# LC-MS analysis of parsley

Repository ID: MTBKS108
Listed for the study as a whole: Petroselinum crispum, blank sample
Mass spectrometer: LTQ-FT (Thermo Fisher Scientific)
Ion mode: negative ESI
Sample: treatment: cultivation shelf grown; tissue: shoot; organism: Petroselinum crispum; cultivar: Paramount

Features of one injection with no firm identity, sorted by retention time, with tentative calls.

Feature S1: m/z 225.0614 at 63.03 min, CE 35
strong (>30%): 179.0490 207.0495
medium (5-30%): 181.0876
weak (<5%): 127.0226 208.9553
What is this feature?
Best ion formula, uncertain: C7H13O8-. Some main peaks are unassigned, so the spectrum may be mixed.

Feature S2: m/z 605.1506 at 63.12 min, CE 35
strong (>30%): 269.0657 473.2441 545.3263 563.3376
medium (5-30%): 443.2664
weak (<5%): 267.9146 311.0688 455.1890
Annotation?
Composition C28H29O15-; not identified further. Some main peaks are unassigned, so the spectrum may be mixed.

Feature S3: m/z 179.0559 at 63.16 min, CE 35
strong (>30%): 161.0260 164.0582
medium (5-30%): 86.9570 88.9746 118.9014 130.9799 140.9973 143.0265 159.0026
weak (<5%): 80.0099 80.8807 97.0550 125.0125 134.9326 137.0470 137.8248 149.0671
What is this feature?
Best ion formula, uncertain: C6H11O6-. Some main peaks are unassigned, so the spectrum may be mixed.

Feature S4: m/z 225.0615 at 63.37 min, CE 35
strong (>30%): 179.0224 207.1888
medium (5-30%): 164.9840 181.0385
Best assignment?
Best ion formula, uncertain: C7H13O8-. This scan alone may not settle the call. Some main peaks are unassigned, so the spectrum may be mixed. The spectrum may be mixed.

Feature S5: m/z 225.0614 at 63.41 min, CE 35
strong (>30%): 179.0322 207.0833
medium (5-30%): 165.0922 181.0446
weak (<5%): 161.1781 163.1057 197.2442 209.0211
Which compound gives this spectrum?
Best ion formula, uncertain: C7H13O8-. Another ion of the same compound would help confirm this. Some main peaks are unassigned, so the spectrum may be mixed.

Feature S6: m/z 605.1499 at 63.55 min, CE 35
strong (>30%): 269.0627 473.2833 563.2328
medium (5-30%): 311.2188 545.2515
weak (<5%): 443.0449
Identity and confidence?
Best ion formula, uncertain: C28H29O15-. This scan alone may not settle the call. Some main peaks are unassigned, so the spectrum may be mixed.

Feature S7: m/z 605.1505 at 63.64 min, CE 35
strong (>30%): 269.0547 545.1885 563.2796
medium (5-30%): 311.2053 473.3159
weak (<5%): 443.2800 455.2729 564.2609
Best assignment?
Composition C28H29O15-; not identified further. This scan alone may not settle the call. Some main peaks are unassigned, so the spectrum may be mixed.

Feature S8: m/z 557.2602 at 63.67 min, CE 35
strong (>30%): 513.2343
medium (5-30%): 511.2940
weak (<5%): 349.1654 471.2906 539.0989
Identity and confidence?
Ranked ion formulas (unconfirmed): C27H41O12- 0.81. The spectrum may be mixed.

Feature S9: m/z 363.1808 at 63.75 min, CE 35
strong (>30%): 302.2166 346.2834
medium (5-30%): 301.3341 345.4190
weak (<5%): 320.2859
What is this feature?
Best ion formula, uncertain: C20H27O6-. This scan alone may not settle the call. Some main peaks are unassigned, so the spectrum may be mixed.

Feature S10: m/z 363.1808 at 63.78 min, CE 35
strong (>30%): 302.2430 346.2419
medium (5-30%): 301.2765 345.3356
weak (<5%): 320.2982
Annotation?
Best ion formula, uncertain: C20H27O6-. This scan alone may not settle the call. Some main peaks are unassigned, so the spectrum may be mixed.

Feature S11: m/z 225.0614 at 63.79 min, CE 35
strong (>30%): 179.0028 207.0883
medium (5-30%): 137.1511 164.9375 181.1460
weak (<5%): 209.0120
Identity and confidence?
Best ion formula, uncertain: C7H13O8-. This scan alone may not settle the call. Some main peaks are unassigned, so the spectrum may be mixed.

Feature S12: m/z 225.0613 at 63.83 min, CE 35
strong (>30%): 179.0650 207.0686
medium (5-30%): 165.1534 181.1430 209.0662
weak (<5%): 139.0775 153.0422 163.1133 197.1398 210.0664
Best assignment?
Best ion formula, uncertain: C7H13O8-. This scan alone may not settle the call. Some main peaks are unassigned, so the spectrum may be mixed.

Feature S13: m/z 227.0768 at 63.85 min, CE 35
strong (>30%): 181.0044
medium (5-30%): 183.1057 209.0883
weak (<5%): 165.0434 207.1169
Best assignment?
Best ion formula, uncertain: C7H15O8-. Another ion of the same compound would help confirm this. Some main peaks are unassigned, so the spectrum may be mixed.

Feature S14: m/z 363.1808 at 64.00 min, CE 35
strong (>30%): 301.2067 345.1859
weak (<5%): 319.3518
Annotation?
Best ion formula, uncertain: C20H27O6-. This scan alone may not settle the call. Some main peaks are unassigned, so the spectrum may be mixed.

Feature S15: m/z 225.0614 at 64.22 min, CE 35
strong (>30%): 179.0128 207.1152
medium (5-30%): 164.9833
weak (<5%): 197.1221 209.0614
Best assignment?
Best ion formula, uncertain: C7H13O8-. This scan alone may not settle the call. Some main peaks are unassigned, so the spectrum may be mixed.
